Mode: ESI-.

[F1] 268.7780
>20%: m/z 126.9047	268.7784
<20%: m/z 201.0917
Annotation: Likely inorganic or metal-containing ion. This scan alone may not settle the call. Confidence 0.78. tR 4.1 min. Energy setting: 40.

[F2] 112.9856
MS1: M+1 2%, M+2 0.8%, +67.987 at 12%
>20%: m/z 68.9955 [CF3- (CO2 lost)]
<20%: m/z 84.9909 [CF3O- (CO lost)]	112.9856 [C2F3O2- (precursor)]
Annotation: [M-H]- of C2HF3O2; a weak lead is Trifluoroacetic acid, O=C(O)C(F)(F)F or something close to it. Class: Carboxylic acids and derivatives. Confidence 0.52. tR 4.2 min. Energy setting: 40.
Possible structures for C2HF3O2 [M-H]- (probability): Trifluoroacetic acid, O=C(O)C(F)(F)F 0.48; none of these 0.52

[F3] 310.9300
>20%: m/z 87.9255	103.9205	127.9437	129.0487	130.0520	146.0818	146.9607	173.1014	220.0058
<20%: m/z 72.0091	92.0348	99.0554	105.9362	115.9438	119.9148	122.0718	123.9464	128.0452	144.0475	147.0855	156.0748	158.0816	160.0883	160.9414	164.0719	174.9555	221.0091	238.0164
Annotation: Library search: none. Formula: undetermined. The spectrum may be mixed. tR 4.1 min. Energy setting: 40.

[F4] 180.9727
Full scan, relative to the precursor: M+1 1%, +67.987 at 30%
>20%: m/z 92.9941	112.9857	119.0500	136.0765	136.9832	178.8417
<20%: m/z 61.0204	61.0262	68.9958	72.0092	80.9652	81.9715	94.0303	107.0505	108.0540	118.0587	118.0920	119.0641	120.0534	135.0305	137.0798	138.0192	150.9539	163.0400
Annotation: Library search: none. Formula: undetermined. Mass differences fit CO2 to 136.9832. tR 4.1 min. Energy setting: 40.

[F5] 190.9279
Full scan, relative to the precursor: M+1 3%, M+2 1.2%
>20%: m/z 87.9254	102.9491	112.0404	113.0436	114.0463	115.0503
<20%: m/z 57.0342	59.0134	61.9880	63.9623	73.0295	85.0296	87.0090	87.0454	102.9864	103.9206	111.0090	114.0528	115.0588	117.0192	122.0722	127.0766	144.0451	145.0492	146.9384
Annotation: Likely inorganic or metal-containing ion. This scan alone may not settle the call. Confidence 0.78. tR 4.1 min. Energy setting: 40.

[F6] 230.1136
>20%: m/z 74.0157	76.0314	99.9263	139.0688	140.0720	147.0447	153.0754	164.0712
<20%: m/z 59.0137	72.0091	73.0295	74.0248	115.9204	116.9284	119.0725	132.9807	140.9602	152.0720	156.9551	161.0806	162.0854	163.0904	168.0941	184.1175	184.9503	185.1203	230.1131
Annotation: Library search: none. Formula: undetermined. tR 4.1 min. Energy setting: 40.

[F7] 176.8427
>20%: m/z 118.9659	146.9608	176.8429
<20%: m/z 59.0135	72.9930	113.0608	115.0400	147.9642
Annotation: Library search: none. Formula: undetermined. tR 4.1 min. Energy setting: 40.

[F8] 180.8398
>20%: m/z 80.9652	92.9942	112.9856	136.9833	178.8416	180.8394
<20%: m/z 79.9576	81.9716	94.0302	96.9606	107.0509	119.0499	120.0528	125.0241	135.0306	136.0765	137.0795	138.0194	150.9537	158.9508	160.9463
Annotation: Likely inorganic or metal-containing ion. Confidence 0.80. The spectrum may be mixed. tR 4.1 min. Energy setting: 40.

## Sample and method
Sample origin: Caenorhabditis elegans
Preparation in this study: Pooled samples resuspended in 120 uL water; HSS T3 UPLC, water/acetonitrile with 0.1% formic acid gradient; Q Exactive Orbitrap, positive and negative, 70-1000 m/z, data-dependent MS/MS.
Treatment: heat shock
Method: negative mode
Fraction: 4.5-5 min
Run details: fractionation: fraction 4.5-5 min
Dataset: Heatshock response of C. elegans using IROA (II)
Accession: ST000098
